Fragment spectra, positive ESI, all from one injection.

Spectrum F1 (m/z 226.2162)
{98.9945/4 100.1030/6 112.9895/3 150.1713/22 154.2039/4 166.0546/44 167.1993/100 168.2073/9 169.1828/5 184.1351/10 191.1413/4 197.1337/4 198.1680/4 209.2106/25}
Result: Tentative composition C14H28NO+. This scan alone may not settle the call. Some main peaks are unassigned, so the spectrum may be mixed. Elutes at 36.4 min.

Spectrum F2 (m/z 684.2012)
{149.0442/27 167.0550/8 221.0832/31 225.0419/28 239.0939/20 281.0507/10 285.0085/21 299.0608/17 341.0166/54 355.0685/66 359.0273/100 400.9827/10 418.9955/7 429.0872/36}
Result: Reads as siloxane background ion. (p = 0.95). Elutes at 36.5 min.

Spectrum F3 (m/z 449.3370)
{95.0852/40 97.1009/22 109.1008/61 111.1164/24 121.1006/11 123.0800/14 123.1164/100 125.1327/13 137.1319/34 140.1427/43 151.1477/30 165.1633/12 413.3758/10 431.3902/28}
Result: Candidate ion formulas, none certain: C26H45N2O4+ (score 0.53, explains 85%). If right, neutral C26H44N2O4, [M+H]+. Assuming C26H45N2O4+: peaks explained: 165.1633 C12H21+, 151.1477 C11H19+, 140.1427 C9H18N+, 137.1319 C10H17+, 125.1327 C9H17+, 123.1164 C9H15+, 123.0800 C8H11O+, 121.1006 C9H13+, 111.1164 C8H15+, 109.1008 C8H13+, 97.1009 C7H13+, 95.0852 C7H11+. Elutes at 36.6 min.

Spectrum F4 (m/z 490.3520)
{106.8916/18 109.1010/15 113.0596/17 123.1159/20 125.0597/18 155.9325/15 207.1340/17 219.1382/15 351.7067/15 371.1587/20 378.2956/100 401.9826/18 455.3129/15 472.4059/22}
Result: Tentative composition C29H48NO5+. Elutes at 36.6 min.

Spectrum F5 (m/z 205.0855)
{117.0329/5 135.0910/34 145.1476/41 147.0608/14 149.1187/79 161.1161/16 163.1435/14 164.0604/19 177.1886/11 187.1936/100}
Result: The ion is C12H13O3+. This scan alone may not settle the call. Some main peaks are unassigned, so the spectrum may be mixed. Elutes at 37.1 min.

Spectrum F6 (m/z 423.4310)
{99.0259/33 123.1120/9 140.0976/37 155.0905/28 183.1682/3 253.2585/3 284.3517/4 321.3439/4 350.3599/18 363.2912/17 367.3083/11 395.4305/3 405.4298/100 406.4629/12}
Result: Tentative composition C27H55N2O+. This scan alone may not settle the call. Some main peaks are unassigned, so the spectrum may be mixed. Elutes at 37.2 min.

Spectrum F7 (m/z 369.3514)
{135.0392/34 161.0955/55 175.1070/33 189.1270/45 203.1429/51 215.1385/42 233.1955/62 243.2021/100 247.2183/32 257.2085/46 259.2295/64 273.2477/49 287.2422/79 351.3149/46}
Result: The ion is C27H45+. This scan alone may not settle the call. Some main peaks are unassigned, so the spectrum may be mixed. Elutes at 37.3 min.

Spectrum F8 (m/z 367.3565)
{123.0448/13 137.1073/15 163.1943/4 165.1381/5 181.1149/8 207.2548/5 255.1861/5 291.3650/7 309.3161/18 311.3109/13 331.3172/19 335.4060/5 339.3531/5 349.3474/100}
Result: Tentatively the lipid FA 24:1 (C24H46O2, [M+H]+). (p = 0.58). Elutes at 37.4 min.
Peak assignments: 309.3161: C21H41O+ (C3H6O lost) | 349.3474: C24H45O+ (H2O lost)

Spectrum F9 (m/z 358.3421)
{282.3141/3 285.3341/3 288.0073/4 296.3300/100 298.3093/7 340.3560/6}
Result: Candidate ion formulas, none certain: C20H44N3O2+ (score 0.36, explains 59%). Elutes at 37.7 min.

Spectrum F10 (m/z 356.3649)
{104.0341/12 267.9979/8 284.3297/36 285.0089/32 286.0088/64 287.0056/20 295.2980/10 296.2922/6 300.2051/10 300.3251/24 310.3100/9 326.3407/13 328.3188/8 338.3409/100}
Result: Low-mass fragments fit 104.0341 C3H6NO3+. Elutes at 37.7 min.

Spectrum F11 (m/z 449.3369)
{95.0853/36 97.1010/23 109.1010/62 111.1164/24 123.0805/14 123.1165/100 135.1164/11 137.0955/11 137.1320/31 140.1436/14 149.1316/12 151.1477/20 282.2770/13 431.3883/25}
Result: Candidate ion formulas, none certain: C26H45N2O4+ (score 0.56, explains 94%). If right, neutral C26H44N2O4, [M+H]+. Assuming C26H45N2O4+: assigned ions: 282.2770 C18H36NO+, 151.1477 C11H19+, 149.1316 C11H17+, 140.1436 C9H18N+, 137.1320 C10H17+, 137.0955 C9H13O+, 135.1164 C10H15+, 123.1165 C9H15+, 123.0805 C8H11O+, 111.1164 C8H15+, 109.1010 C8H13+, 97.1010 C7H13+, 95.0853 C7H11+. Elutes at 37.7 min.

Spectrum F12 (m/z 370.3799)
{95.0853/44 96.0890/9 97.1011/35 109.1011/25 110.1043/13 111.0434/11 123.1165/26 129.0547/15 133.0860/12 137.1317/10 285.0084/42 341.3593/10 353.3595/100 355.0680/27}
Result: Low-mass fragments fit 137.1317 C10H17+, 123.1165 C9H15+, 109.1011 C8H13+, 97.1011 C7H13+, 95.0853 C7H11+. Elutes at 37.8 min.

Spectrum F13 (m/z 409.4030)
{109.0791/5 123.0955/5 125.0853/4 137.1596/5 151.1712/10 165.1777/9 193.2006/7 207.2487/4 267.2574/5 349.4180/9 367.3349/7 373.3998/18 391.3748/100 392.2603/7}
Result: The ion is C27H53O2+. This scan alone may not settle the call. Some main peaks are unassigned, so the spectrum may be mixed. Elutes at 37.9 min.

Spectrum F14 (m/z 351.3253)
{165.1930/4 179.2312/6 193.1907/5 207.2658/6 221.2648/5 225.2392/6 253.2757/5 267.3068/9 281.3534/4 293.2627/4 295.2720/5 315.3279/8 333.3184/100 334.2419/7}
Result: Tentative composition C23H43O2+. Elutes at 38.0 min.

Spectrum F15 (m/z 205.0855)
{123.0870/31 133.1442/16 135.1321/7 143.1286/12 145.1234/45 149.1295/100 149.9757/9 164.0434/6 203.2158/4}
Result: The ion is C12H13O3+. This scan alone may not settle the call. Some main peaks are unassigned, so the spectrum may be mixed. Elutes at 38.2 min.

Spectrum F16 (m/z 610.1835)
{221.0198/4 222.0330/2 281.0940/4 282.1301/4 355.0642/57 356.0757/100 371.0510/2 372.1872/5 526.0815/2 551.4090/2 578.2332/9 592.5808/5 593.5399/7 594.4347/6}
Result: Reads as siloxane background ion. This scan alone may not settle the call. (p = 0.93). Elutes at 38.3 min.

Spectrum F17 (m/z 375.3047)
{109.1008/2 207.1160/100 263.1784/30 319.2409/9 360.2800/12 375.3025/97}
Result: Tentative composition C28H39+. (p = 0.75). Elutes at 38.5 min.
Peak assignments: 207.1160: C16H15+ | 263.1784: C20H23+ | 319.2409: C24H31+ (C4H8 lost) | 375.3025: C28H39+ precursor

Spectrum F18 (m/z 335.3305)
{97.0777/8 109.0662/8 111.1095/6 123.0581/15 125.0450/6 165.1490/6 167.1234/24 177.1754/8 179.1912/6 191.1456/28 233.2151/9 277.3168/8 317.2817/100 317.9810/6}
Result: The ion is C23H43O+. This scan alone may not settle the call. Some main peaks are unassigned, so the spectrum may be mixed. Elutes at 38.6 min.

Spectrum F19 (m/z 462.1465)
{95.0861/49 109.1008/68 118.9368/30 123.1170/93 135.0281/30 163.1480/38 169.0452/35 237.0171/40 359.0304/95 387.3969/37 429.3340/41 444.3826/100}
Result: Tentative composition C22H30ClNNaO4S+. This scan alone may not settle the call. Elutes at 38.7 min.

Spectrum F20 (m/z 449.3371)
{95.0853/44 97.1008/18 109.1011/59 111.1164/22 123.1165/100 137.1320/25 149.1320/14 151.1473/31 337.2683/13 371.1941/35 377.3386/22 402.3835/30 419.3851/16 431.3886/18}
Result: Low-mass fragments fit 151.1473 C11H19+, 149.1320 C11H17+, 137.1320 C10H17+, 123.1165 C9H15+, 111.1164 C8H15+, 109.1011 C8H13+, 97.1008 C7H13+, 95.0853 C7H11+. Candidate ion formulas, none certain: C26H45N2O4+ (score 0.18, explains 76%). Elutes at 38.9 min.

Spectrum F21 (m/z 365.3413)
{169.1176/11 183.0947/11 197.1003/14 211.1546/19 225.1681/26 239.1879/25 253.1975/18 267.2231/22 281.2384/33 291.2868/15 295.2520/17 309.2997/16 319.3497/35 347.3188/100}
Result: The ion is C24H45O2+. This scan alone may not settle the call. Some main peaks are unassigned, so the spectrum may be mixed. Elutes at 39.1 min.

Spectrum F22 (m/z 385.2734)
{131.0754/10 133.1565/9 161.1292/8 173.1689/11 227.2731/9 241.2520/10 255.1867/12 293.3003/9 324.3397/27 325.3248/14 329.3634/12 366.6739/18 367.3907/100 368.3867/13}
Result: Tentative composition C25H37O3+. This scan alone may not settle the call. Some main peaks are unassigned, so the spectrum may be mixed. Elutes at 39.1 min.

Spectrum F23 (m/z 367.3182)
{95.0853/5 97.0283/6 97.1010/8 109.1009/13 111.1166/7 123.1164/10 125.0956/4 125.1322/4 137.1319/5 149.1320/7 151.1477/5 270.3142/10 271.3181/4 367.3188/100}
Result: Low-mass fragments fit 151.1477 C11H19+, 149.1320 C11H17+, 137.1319 C10H17+, 125.1322 C9H17+, 123.1164 C9H15+, 111.1166 C8H15+, 109.1009 C8H13+, 97.1010 C7H13+, 95.0853 C7H11+. Elutes at 39.1 min.

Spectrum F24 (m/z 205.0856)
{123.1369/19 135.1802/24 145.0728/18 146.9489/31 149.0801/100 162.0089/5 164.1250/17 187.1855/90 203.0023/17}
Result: The ion is C12H13O3+. This scan alone may not settle the call. Some main peaks are unassigned, so the spectrum may be mixed. Elutes at 39.4 min.

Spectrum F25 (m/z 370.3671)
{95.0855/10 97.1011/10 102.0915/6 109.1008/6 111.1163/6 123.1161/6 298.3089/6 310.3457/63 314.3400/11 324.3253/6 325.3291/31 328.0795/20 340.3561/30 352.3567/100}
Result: The ion is C23H48NO2+. This scan alone may not settle the call. (p = 0.91). Elutes at 39.6 min.
Peak assignments: 95.0855: C7H11+ | 97.1011: C7H13+ | 102.0915: C5H12NO+ | 109.1008: C8H13+ | 111.1163: C8H15+ | 123.1161: C9H15+ | 298.3089: C19H40NO+ (C4H8O lost) | 310.3457: C21H44N+ (C2H4O2 lost) | 314.3400: C20H44NO+ (C3H4O lost) | 324.3253: C21H42NO+ (C2H6O lost) | 340.3561: C22H46NO+ (CH2O lost) | 352.3567: C23H46NO+ (H2O lost)

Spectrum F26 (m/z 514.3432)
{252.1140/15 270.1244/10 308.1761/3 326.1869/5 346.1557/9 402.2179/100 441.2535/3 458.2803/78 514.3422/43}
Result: Precursor loses C4H8 to 458.2803. Candidate ion formulas, none certain: C31H49NO3P+ (score 0.12, explains 100%). Elutes at 39.8 min.

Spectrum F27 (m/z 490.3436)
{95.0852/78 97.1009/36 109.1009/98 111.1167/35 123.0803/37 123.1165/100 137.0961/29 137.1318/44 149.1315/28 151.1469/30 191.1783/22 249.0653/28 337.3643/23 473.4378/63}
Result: Low-mass fragments fit 137.1318 C10H17+, 123.1165 C9H15+, 111.1167 C8H15+, 109.1009 C8H13+, 97.1009 C7H13+, 95.0852 C7H11+. Elutes at 39.9 min.

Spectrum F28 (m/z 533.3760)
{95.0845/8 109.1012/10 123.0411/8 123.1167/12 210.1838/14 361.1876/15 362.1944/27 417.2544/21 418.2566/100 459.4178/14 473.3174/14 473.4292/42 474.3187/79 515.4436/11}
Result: Low-mass fragments fit 123.1167 C9H15+, 109.1012 C8H13+. Elutes at 39.9 min.

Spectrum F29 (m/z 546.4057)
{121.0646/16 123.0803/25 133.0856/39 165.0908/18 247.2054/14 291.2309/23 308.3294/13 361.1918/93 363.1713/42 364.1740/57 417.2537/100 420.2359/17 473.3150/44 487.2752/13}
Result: Not annotated. Elutes at 40.1 min.

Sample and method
Sample origin: Homo sapiens
Mass spectrometer: LTQ Orbitrap Velos
Sample metadata: method: lipidomics LC-MS/MS, HSST3 column, positive mode; time: 12 h; material: primary lung fibroblasts; treatment: mock infection (control)
Project: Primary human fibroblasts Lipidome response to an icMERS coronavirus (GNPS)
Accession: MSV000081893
